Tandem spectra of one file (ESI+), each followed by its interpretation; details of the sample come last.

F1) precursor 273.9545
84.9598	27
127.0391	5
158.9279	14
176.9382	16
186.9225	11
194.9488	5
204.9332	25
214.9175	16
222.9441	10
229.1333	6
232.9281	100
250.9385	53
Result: Reads as inorganic or metal-containing ion. RT = 88 s

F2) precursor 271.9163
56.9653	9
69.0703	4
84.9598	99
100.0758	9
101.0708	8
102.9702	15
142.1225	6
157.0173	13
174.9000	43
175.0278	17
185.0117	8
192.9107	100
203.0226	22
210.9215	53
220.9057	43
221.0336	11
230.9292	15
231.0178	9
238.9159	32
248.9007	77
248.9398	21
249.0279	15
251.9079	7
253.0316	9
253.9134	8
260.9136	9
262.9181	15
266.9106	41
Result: Reads as inorganic or metal-containing ion. RT = 89 s

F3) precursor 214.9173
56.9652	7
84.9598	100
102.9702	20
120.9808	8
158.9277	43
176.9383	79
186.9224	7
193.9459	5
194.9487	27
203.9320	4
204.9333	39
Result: Reads as inorganic or metal-containing ion. RT = 90 s

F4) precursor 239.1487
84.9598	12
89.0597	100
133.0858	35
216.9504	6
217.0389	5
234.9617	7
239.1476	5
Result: Likely pentaethylene glycol, OCCOCCOCCOCCOCCO (C10H22O6, [M+H]+). Likely class: Organooxygen compounds. RT = 91 s.
Ranked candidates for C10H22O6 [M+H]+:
pentaethylene glycol, OCCOCCOCCOCCOCCO 86%
none of these 14%
Annotated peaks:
239.1476 = precursor
89.0597 = C4H9O2+

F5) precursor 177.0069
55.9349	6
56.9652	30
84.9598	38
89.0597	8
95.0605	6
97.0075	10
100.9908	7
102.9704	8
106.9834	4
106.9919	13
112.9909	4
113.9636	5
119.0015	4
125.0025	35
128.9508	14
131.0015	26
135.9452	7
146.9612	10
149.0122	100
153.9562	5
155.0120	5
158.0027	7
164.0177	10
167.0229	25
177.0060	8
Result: Likely calcium adduct ion: CaC4H9O5+. RT = 93 s

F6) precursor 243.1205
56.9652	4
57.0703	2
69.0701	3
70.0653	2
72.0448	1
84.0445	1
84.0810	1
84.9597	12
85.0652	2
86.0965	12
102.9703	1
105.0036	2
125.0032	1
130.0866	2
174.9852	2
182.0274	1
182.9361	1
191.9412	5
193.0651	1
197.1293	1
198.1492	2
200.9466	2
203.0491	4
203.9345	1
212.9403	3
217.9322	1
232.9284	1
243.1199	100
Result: Low-mass fragments fit 86.0965 C5H12N+, 85.0652 C5H9O+, 84.0810 C5H10N+, 84.0445 C4H6NO+, 72.0448 C3H6NO+, 70.0653 C4H8N+, 69.0701 C5H9+, 57.0703 C4H9+. Commonly read as 86.0965 (leucine or isoleucine immonium), though other structures fit. RT = 93 s

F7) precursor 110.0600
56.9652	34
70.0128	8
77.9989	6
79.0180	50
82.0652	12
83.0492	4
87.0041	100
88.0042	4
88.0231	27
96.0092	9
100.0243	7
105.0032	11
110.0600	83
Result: Composition C6H8NO+; not identified further. May be an in-source fragment. Much of the strong signal is not assigned to this ion. RT = 94 s

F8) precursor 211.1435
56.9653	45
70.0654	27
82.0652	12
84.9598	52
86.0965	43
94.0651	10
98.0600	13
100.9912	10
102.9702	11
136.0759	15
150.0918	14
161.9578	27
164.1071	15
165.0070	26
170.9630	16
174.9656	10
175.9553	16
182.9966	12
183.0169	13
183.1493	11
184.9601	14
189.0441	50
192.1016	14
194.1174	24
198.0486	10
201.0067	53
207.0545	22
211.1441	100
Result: Likely formula C11H15NO2 ([M+NH4]+, ion C11H19N2O2+). Much of the strong signal is not assigned to this ion. RT = 96 s

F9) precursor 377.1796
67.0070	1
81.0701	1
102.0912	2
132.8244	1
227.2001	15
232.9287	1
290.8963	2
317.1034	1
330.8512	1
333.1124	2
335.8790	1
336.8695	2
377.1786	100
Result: Low-mass fragments fit 102.0912 C5H12NO+, 81.0701 C6H9+. RT = 96 s

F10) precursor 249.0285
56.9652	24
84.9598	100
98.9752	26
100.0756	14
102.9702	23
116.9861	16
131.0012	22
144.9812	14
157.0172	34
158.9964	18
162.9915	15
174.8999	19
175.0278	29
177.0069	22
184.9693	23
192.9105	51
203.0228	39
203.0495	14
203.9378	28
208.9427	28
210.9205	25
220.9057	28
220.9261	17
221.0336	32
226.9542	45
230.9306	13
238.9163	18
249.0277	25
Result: Reads as inorganic or metal-containing ion. RT = 97 s

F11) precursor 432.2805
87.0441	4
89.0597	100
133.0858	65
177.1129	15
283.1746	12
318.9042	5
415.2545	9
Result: Likely Nonaethylene glycol, OCCOCCOCCOCCOCCOCCOCCOCCOCCO (C18H38O10, [M+NH4]+). Likely class: Organooxygen compounds. RT = 97 s.
Ranked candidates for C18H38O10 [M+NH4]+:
Nonaethylene glycol, OCCOCCOCCOCCOCCOCCOCCOCCOCCO 87%
none of these 13%
Annotated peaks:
415.2545 = C18H39O10+ loss of NH3
283.1746 = C12H27O7+
177.1129 = C8H17O4+
89.0597 = C4H9O2+
87.0441 = C4H7O2+

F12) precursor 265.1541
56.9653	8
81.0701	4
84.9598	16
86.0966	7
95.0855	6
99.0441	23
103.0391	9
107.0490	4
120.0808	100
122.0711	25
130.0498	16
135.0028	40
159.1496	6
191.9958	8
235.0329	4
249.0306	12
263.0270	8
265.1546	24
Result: Ion formula probably C14H21N2O3+. Likely class: Carboxylic acids and derivatives. RT = 97 s.
Ranked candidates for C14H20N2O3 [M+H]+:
Phenylalanylvaline, CC(C)C(NC(=O)C(N)Cc1ccccc1)C(=O)O 10%
none of these 90%
Annotated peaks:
265.1546 = precursor
130.0498 = C5H8NO3+
120.0808 = C8H10N+
107.0490 = C7H7O+
103.0391 = C4H7O3+
99.0441 = C5H7O2+
95.0855 = C7H11+
86.0966 = C5H12N+
81.0701 = C6H9+

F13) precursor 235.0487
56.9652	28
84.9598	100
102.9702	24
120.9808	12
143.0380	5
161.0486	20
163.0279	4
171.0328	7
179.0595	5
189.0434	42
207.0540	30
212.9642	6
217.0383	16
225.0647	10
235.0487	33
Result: Likely calcium adduct ion: CaC7H15O6+. RT = 99 s

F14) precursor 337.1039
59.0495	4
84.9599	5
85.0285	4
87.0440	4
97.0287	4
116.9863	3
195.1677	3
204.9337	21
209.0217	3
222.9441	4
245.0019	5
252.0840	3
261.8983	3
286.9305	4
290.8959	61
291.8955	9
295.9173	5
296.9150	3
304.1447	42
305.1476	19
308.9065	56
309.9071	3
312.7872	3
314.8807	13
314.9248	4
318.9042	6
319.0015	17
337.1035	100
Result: Composition C18H18NaO5+; not identified further. Another ion of the same compound would help confirm this. Much of the strong signal is not assigned to this ion. RT = 99 s

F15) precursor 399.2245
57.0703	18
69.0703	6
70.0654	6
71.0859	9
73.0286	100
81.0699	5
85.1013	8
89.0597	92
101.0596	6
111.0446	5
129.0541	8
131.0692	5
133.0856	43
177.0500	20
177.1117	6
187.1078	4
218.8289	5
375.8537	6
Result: Low-mass fragments fit 129.0541 C6H9O3+, 111.0446 C6H7O2+, 101.0596 C5H9O2+, 89.0597 C4H9O2+, 85.1013 C6H13+, 81.0699 C6H9+, 73.0286 C3H5O2+, 71.0859 C5H11+, 70.0654 C4H8N+, 69.0703 C5H9+, 57.0703 C4H9+. Commonly read as 89.0597 (polyethylene glycol unit), though other structures fit. RT = 99 s

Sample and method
Source: Homo sapiens
Acquired on: Q Exactive
Study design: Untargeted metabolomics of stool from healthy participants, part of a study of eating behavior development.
Extract: ethanol-water (9:1)
Material: stool
Method: C18 RP-UHPLC, Q Exactive, positive mode
Clinical group: healthy
Dataset: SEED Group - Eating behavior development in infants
